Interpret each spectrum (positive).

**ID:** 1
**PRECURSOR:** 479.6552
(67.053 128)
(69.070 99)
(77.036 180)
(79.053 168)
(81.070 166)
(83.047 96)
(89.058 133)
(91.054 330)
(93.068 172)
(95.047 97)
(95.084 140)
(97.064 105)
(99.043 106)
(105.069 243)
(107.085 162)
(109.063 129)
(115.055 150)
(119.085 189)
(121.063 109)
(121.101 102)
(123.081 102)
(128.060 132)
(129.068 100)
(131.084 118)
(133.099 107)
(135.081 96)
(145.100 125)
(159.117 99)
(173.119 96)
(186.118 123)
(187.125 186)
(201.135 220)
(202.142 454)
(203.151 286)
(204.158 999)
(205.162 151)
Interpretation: Small ions: 159.117 C12H15+, 123.081 C8H11O+, 121.101 C9H13+, 107.085 C8H11+, 81.070 C6H9+, 69.070 C5H9+. RT = 429 s

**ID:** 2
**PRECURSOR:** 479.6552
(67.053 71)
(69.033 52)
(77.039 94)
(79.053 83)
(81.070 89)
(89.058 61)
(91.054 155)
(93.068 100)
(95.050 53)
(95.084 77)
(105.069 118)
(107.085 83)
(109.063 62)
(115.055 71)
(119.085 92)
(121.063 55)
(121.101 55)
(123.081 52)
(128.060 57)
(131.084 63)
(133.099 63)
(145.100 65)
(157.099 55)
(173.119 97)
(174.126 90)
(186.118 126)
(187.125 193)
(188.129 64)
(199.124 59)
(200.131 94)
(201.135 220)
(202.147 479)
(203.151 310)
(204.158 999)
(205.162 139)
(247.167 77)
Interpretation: Small ions: 123.081 C8H11O+, 121.101 C9H13+, 107.085 C8H11+, 81.070 C6H9+. RT = 430 s

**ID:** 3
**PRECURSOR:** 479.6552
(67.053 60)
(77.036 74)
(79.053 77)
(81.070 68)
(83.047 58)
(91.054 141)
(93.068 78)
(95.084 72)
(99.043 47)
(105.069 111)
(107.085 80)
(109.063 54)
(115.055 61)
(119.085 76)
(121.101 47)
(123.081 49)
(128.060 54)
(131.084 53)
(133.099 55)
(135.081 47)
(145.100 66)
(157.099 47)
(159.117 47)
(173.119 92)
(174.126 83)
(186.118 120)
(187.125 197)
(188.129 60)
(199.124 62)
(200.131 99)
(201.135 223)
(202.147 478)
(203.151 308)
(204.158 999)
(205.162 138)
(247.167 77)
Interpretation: Small ions: 107.085 C8H11+, 81.070 C6H9+. RT = 431 s

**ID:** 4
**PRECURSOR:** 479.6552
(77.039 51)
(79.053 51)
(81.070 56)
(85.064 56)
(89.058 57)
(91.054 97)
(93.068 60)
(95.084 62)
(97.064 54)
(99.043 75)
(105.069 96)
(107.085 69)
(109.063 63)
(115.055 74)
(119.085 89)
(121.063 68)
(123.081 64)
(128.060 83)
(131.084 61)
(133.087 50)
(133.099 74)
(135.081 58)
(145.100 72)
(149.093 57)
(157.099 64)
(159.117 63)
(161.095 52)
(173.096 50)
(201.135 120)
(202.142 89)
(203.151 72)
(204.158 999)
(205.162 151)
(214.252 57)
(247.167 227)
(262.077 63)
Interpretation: Small ions: 159.117 C12H15+, 123.081 C8H11O+, 107.085 C8H11+, 81.070 C6H9+. RT = 428 s

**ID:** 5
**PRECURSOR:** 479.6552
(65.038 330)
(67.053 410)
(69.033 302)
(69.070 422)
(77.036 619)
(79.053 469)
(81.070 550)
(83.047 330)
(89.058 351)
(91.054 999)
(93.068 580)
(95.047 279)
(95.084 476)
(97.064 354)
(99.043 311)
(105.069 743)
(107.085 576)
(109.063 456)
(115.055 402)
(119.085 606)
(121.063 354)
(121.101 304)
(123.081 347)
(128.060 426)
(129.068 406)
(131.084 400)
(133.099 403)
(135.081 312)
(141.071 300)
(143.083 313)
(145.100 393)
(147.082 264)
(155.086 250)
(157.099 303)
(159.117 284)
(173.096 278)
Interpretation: Small ions: 159.117 C12H15+, 155.086 C12H11+, 123.081 C8H11O+, 121.101 C9H13+, 107.085 C8H11+, 81.070 C6H9+, 69.070 C5H9+. RT = 427 s

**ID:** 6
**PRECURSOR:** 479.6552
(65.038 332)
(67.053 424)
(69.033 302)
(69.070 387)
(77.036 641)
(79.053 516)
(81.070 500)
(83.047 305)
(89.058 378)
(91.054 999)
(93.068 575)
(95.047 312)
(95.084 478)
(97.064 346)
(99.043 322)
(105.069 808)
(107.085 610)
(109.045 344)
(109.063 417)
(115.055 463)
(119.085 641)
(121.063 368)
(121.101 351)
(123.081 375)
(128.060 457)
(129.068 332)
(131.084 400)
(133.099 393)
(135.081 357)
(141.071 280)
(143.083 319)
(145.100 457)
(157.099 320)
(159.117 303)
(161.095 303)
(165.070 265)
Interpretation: Small ions: 159.117 C12H15+, 123.081 C8H11O+, 121.101 C9H13+, 107.085 C8H11+, 81.070 C6H9+, 69.070 C5H9+. RT = 425 s

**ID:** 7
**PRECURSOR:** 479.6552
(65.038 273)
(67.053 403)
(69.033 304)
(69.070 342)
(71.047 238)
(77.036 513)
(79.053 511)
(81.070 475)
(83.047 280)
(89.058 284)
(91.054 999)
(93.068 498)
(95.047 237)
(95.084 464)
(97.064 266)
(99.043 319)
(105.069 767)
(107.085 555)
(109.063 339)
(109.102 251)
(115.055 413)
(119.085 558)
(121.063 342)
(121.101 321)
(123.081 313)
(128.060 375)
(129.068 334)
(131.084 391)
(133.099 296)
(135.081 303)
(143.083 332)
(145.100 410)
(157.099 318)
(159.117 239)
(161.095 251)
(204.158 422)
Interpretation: Small ions: 159.117 C12H15+, 123.081 C8H11O+, 121.101 C9H13+, 107.085 C8H11+, 81.070 C6H9+, 69.070 C5H9+. RT = 427 s

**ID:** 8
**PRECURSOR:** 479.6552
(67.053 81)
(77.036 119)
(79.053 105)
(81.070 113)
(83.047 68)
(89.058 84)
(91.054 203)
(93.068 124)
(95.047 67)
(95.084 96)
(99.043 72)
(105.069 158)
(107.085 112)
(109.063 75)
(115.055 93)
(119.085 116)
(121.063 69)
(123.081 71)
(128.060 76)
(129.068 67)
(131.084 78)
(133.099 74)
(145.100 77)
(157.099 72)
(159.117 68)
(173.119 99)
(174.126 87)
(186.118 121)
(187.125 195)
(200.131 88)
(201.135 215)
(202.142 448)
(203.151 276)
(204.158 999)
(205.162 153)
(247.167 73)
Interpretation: Small ions: 159.117 C12H15+, 123.081 C8H11O+, 107.085 C8H11+, 81.070 C6H9+. RT = 429 s

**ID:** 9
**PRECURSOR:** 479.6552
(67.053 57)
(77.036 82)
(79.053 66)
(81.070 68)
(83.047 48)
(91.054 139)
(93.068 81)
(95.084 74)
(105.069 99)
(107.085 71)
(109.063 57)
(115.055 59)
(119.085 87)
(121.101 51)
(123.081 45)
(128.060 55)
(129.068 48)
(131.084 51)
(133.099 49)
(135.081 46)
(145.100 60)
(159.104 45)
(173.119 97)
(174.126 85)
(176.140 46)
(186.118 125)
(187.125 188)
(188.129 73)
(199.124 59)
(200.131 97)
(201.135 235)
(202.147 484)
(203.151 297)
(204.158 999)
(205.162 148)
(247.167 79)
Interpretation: Small ions: 121.101 C9H13+, 107.085 C8H11+, 81.070 C6H9+. RT = 430 s

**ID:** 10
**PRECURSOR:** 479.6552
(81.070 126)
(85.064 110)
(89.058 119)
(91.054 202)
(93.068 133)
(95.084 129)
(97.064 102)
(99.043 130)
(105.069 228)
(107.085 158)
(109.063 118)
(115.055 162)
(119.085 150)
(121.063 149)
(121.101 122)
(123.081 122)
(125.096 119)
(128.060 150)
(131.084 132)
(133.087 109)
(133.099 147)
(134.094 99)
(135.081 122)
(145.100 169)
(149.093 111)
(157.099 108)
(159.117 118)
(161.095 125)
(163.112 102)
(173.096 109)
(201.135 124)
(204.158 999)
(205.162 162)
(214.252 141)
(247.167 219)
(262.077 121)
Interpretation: Small ions: 163.112 C11H15O+, 159.117 C12H15+, 123.081 C8H11O+, 121.101 C9H13+, 107.085 C8H11+, 81.070 C6H9+. RT = 427 s

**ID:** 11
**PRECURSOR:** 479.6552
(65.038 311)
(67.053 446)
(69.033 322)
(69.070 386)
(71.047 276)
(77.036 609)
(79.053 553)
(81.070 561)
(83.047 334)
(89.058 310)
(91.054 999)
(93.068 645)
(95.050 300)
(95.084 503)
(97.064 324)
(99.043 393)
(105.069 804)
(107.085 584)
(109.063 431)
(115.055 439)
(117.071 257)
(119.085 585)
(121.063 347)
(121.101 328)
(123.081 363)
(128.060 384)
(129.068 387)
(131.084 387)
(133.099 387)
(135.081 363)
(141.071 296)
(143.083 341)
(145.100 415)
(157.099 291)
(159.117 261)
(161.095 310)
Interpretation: Small ions: 159.117 C12H15+, 123.081 C8H11O+, 121.101 C9H13+, 107.085 C8H11+, 81.070 C6H9+, 69.070 C5H9+. RT = 426 s

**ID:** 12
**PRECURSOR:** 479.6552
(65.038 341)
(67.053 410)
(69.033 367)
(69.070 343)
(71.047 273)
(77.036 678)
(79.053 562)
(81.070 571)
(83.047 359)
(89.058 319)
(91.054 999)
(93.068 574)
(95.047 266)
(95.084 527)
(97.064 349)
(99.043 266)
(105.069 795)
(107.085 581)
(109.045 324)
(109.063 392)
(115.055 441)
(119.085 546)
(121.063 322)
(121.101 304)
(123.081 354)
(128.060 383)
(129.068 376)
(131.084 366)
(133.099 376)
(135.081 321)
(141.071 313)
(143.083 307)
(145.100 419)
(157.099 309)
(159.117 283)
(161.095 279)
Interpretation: Small ions: 159.117 C12H15+, 123.081 C8H11O+, 121.101 C9H13+, 107.085 C8H11+, 81.070 C6H9+, 69.070 C5H9+. RT = 426 s

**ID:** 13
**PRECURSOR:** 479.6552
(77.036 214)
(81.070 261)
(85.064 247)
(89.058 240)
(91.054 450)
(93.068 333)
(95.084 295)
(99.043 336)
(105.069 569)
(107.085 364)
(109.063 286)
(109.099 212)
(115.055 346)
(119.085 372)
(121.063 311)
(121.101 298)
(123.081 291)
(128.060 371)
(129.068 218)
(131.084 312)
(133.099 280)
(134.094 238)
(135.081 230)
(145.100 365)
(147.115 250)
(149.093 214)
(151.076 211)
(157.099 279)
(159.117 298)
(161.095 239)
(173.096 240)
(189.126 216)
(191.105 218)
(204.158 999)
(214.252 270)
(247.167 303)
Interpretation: Small ions: 159.117 C12H15+, 123.081 C8H11O+, 121.101 C9H13+, 107.085 C8H11+, 81.070 C6H9+. RT = 427 s

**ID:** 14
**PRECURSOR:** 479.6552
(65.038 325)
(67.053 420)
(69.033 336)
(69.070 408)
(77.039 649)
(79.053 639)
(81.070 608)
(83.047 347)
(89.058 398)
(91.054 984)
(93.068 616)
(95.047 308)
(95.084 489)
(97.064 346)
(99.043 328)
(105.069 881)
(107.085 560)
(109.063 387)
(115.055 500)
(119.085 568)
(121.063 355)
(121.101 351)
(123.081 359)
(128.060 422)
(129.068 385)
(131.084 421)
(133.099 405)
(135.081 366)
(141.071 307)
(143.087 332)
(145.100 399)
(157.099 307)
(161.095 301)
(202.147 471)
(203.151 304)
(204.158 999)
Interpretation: Small ions: 123.081 C8H11O+, 121.101 C9H13+, 107.085 C8H11+, 81.070 C6H9+, 69.070 C5H9+. RT = 428 s

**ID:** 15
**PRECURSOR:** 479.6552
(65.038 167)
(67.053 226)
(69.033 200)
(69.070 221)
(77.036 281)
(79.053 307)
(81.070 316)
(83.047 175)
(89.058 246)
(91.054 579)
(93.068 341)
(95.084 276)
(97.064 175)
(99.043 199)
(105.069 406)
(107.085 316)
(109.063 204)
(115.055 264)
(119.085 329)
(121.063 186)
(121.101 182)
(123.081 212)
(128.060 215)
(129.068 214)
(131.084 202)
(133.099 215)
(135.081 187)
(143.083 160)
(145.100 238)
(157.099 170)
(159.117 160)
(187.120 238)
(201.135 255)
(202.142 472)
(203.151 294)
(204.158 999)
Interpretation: Small ions: 159.117 C12H15+, 123.081 C8H11O+, 121.101 C9H13+, 107.085 C8H11+, 81.070 C6H9+, 69.070 C5H9+. RT = 428 s

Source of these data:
Species named by the depositors: Water
Sample metadata: material: river water passive sampler extract; method: in-house method, reversed-phase LC-HRMS
Accession: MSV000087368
